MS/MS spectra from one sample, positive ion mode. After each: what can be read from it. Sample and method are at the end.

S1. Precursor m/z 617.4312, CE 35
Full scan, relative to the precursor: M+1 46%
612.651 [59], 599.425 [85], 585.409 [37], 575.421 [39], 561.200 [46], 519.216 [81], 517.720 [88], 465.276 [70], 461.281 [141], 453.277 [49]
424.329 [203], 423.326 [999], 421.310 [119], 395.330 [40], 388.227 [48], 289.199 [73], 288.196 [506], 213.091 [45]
Formula candidates: C39H57N2O4+, score 0.40. Elutes at 5469 s.

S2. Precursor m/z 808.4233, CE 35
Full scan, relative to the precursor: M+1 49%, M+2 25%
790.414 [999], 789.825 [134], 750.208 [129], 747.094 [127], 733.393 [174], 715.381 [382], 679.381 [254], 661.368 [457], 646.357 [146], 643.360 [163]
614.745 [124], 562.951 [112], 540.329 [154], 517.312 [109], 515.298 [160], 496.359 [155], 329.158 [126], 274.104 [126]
Mass differences fit H2O to 790.414, C2H5NO2 to 733.393, C5H7NO3 to 679.381. Elutes at 5491 s.

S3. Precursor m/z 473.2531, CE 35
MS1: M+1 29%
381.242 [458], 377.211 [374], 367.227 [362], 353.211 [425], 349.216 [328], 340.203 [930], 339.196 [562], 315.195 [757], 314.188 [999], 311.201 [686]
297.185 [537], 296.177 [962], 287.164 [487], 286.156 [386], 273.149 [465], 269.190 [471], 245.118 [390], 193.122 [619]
Best ion formula, uncertain: C27H37O7+. Estimated probability 0.84. Elutes at 5498 s.
Annotated peaks: 381.242 C25H33O3+; 377.211 C25H29O3+; 367.227 C24H31O3+; 353.211 C23H29O3+; 349.216 C24H29O2+; 340.203 C22H28O3+•; 339.196 C22H27O3+; 315.195 C20H27O3+; 314.188 C20H26O3+•; 311.201 C21H27O2+; 297.185 C20H25O2+; 296.177 C20H24O2+•; 287.164 C18H23O3+; 286.156 C18H22O3+•; 273.149 C17H21O3+; 269.190 C19H25O+; 245.118 C15H17O3+; 193.122 C12H17O2+

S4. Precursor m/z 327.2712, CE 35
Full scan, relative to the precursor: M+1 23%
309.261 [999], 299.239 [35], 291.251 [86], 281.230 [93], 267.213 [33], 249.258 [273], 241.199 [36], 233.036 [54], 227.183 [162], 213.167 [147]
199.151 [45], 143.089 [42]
Mass differences fit H2O to 309.261. Formula candidates: C20H39OS+, score 0.22. Elutes at 5509 s.

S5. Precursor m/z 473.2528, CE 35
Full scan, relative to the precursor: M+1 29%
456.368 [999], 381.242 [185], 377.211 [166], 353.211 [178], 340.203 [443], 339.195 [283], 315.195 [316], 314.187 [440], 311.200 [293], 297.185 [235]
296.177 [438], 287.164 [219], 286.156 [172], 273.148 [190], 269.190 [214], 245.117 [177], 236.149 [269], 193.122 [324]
Best ion formula, uncertain: C27H37O7+. Estimated probability 0.84. Elutes at 5574 s.
Annotated peaks: 381.242 C25H33O3+; 377.211 C25H29O3+; 353.211 C23H29O3+; 340.203 C22H28O3+•; 339.195 C22H27O3+; 315.195 C20H27O3+; 314.187 C20H26O3+•; 311.200 C21H27O2+; 297.185 C20H25O2+; 296.177 C20H24O2+•; 287.164 C18H23O3+; 286.156 C18H22O3+•; 273.148 C17H21O3+; 269.190 C19H25O+; 245.117 C15H17O3+; 193.122 C12H17O2+

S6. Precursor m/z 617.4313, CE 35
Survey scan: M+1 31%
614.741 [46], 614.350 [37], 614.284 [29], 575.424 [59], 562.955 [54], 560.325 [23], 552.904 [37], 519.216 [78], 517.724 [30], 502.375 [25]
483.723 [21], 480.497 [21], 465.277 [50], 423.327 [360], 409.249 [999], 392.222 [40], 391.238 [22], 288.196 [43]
Formula candidates: C39H57N2O4+, score 0.33. Elutes at 5588 s.

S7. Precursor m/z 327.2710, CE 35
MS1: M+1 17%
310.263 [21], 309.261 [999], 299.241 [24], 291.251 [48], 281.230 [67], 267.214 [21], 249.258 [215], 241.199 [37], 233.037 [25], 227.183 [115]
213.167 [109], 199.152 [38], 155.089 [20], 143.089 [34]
Mass differences fit H2O to 309.261. Formula candidates: C20H39OS+, score 0.63. If C20H39OS+: peaks explained: 309.261 C20H37S+, 281.230 C18H33S+, 249.258 C18H33+, 227.183 C14H27S+, 213.167 C13H25S+. Elutes at 5602 s.

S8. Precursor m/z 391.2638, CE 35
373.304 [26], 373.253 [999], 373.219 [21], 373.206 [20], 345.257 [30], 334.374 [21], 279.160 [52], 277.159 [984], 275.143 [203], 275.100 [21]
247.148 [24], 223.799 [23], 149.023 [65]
Best ion formula, uncertain: C27H35O2+. Estimated probability 0.69. Elutes at 5647 s.
Annotated peaks: 373.253 C27H33O+; 277.159 C20H21O+; 275.143 C20H19O+

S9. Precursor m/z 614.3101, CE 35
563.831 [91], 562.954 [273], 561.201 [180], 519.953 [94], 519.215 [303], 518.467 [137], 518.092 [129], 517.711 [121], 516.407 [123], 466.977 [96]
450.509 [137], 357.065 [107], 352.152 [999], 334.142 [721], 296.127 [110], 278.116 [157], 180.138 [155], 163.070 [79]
Formula candidates: C30H49NO10P+, score 0.16. Elutes at 5651 s.

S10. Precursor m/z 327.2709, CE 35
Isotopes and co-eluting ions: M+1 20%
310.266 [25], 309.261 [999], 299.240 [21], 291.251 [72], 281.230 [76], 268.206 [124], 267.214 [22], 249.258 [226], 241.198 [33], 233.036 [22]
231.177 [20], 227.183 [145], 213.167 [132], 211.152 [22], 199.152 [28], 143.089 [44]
Mass differences fit H2O to 309.261. Formula candidates: C20H39OS+, score 0.11. Elutes at 5654 s.

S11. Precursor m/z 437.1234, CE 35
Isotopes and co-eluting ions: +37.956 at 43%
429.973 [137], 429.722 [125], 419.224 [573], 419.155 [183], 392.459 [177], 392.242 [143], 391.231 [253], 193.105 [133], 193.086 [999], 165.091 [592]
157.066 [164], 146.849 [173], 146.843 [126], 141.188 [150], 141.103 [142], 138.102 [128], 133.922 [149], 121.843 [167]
Unassigned. Elutes at 5687 s.

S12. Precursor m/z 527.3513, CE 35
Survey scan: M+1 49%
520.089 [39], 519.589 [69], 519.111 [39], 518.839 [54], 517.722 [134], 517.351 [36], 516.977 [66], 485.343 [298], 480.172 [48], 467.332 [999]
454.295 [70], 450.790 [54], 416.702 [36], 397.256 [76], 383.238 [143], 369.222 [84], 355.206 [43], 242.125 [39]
Mass differences fit C2H4O2 to 467.332. Formula candidates: C36H47O3+, score 0.44. Elutes at 5700 s.

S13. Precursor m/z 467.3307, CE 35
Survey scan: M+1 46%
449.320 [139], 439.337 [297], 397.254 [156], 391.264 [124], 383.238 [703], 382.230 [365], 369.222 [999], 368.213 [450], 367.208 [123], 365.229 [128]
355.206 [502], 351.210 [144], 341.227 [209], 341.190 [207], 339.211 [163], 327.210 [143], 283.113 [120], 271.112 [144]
Mass differences fit H2O to 449.320, CO to 439.337. Formula candidates: C34H43O+, score 0.83. If C34H43O+: fragments: 449.320 C34H41+, 439.337 C33H43+, 397.254 C29H33O+, 383.238 C28H31O+, 369.222 C27H29O+, 355.206 C26H27O+, 351.210 C27H27+, 341.227 C26H29+, 341.190 C25H25O+, 339.211 C26H27+, 327.210 C25H27+, 283.113 C21H15O+, 271.112 C20H15O+. Elutes at 5704 s.

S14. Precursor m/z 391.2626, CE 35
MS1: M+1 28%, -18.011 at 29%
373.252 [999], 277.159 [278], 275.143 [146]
Best ion formula, uncertain: C27H35O2+. Estimated probability 0.69. Elutes at 5711 s.
Annotated peaks: 373.252 C27H33O+; 277.159 C20H21O+; 275.143 C20H19O+

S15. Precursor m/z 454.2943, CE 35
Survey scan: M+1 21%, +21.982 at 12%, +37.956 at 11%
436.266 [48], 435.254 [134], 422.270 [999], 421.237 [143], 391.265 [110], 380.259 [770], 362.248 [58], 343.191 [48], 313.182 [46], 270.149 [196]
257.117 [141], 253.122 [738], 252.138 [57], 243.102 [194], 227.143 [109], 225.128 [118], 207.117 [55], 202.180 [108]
Mass differences fit CH4O to 422.270. Formula candidates: C28H40NO4+, score 0.73. The first would be C28H39NO4 as [M+H]+. If C28H40NO4+: assigned ions: 422.270 C27H36NO3+, 391.265 C27H35O2+, 380.259 C25H34NO2+, 362.248 C25H32NO+, 343.191 C21H27O4+, 270.149 C17H20NO2+, 257.117 C16H17O3+, 253.122 C17H17O2+, 252.138 C17H18NO+, 243.102 C15H15O3+, 227.143 C16H19O+, 225.128 C16H17O+, 207.117 C16H15+, 202.180 C11H24NO2+. Elutes at 5715 s.

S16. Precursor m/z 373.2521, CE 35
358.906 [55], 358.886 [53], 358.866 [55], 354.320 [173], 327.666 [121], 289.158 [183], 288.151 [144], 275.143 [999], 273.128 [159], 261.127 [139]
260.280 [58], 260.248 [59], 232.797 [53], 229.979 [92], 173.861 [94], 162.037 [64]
Formula candidates: C27H33O+, score 0.88; C19H37N2O3S+, score 0.10. If C27H33O+: assigned ions: 289.158 C21H21O+, 275.143 C20H19O+, 273.128 C20H17O+, 261.127 C19H17O+. Elutes at 5725 s.

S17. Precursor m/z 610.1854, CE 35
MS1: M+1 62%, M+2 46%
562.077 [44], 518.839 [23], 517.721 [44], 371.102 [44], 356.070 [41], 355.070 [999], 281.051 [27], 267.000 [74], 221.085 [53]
Likely siloxane background ion. Estimated probability 0.95. Elutes at 5769 s.

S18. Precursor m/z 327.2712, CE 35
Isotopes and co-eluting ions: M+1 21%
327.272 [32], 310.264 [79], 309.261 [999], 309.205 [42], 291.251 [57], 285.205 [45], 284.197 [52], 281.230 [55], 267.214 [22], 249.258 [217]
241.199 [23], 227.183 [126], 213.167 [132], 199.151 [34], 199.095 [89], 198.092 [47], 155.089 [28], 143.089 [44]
Mass differences fit H2O to 309.261. Formula candidates: C20H39OS+, score 0.12. Elutes at 5772 s.

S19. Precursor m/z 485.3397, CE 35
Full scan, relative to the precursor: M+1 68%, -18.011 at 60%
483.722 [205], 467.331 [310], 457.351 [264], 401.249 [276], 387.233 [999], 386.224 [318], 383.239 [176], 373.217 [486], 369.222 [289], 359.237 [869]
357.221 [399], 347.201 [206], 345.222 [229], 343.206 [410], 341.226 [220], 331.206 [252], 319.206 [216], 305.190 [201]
Mass differences fit H2O to 467.331. Formula candidates: C34H45O2+, score 0.54. If C34H45O2+: fragments: 467.331 C34H43O+, 401.249 C28H33O2+, 387.233 C27H31O2+, 383.239 C28H31O+, 373.217 C26H29O2+, 369.222 C27H29O+, 359.237 C26H31O+, 357.221 C26H29O+, 347.201 C24H27O2+, 345.222 C25H29O+, 343.206 C25H27O+, 341.226 C26H29+, 331.206 C24H27O+, 319.206 C23H27O+, 305.190 C22H25O+. Elutes at 5787 s.

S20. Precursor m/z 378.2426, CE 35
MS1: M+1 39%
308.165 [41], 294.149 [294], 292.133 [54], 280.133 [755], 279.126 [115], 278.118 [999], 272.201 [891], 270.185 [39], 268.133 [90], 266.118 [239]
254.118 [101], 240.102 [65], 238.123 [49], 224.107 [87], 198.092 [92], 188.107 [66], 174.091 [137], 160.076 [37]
Best ion formula, uncertain: C25H32NO2+. Estimated probability 0.68. Elutes at 5805 s.
Chance of each structure for C25H31NO2 [M+H]+: COC(=O)c1ccc(C2(c3cc4c(cc3C)C(C)(C)CCC4(C)C)CC2)nc1: 0.19; something else: 0.81
Annotated peaks: 308.165 C20H22NO2+; 294.149 C19H20NO2+; 292.133 C19H18NO2+; 280.133 C18H18NO2+; 279.126 C18H17NO2+•; 278.118 C18H16NO2+; 272.201 C18H26NO+; 268.133 C17H18NO2+; 266.118 C17H16NO2+; 254.118 C16H16NO2+; 240.102 C15H14NO2+; 238.123 C16H16NO+; 224.107 C15H14NO+; 198.092 C13H12NO+; 188.107 C12H14NO+; 174.091 C11H12NO+

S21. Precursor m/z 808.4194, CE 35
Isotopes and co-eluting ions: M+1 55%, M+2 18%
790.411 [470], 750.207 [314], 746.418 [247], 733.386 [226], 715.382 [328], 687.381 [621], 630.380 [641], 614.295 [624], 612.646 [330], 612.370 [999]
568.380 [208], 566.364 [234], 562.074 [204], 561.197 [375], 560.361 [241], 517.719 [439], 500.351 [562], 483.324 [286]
Mass differences fit H2O to 790.411, C2H5NO2 to 733.386. Elutes at 5839 s.

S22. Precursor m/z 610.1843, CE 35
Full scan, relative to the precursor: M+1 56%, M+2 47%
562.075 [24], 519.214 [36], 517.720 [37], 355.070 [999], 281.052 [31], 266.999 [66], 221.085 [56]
Likely siloxane background ion. Estimated probability 0.95. Elutes at 5872 s.

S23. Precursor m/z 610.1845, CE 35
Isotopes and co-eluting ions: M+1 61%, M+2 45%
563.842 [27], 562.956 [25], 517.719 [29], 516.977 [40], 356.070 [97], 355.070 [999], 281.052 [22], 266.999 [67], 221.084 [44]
Likely siloxane background ion. Estimated probability 0.95. Elutes at 5928 s.

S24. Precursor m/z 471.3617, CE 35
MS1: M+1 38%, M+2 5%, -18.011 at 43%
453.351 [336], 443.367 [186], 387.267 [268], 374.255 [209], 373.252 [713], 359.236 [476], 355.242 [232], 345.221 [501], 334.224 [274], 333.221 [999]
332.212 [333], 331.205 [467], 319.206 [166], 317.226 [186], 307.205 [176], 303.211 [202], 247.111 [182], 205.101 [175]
Mass differences fit H2O to 453.351, CO to 443.367. Formula candidates: C34H47O+, score 0.88. If C34H47O+: peaks explained: 453.351 C34H45+, 443.367 C33H47+, 387.267 C28H35O+, 373.252 C27H33O+, 359.236 C26H31O+, 355.242 C27H31+, 345.221 C25H29O+, 333.221 C24H29O+, 331.205 C24H27O+, 319.206 C23H27O+, 317.226 C24H29+, 307.205 C22H27O+, 303.211 C23H27+, 247.111 C18H15O+, 205.101 C16H13+. Elutes at 5969 s.

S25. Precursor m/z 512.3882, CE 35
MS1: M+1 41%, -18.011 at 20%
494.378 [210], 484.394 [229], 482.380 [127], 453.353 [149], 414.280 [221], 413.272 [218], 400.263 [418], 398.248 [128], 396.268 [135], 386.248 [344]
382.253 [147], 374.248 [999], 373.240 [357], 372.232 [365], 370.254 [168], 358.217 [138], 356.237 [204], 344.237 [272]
Mass differences fit H2O to 494.378, CO to 484.394. Formula candidates: C36H50NO+, score 0.82. The first would be C36H49NO as [M+H]+. If C36H50NO+: fragment formulas: 494.378 C36H48N+, 484.394 C35H50N+, 482.380 C35H48N+, 453.353 C34H45+, 414.280 C29H36NO+, 400.263 C28H34NO+, 398.248 C28H32NO+, 396.268 C29H34N+, 386.248 C27H32NO+, 382.253 C28H32N+, 374.248 C26H32NO+, 372.232 C26H30NO+, 370.254 C27H32N+, 358.217 C25H28NO+, 356.237 C26H30N+, 344.237 C25H30N+. Elutes at 5976 s.

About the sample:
Listed for the study as a whole: Petroselinum crispum, blank sample
Mass spectrometer: LTQ-FT (Thermo Fisher Scientific)
Sample: organism: Petroselinum crispum; tissue: root; cultivar: Paramount; treatment: cultivation shelf grown
Study: LC-MS analysis of parsley
Accession: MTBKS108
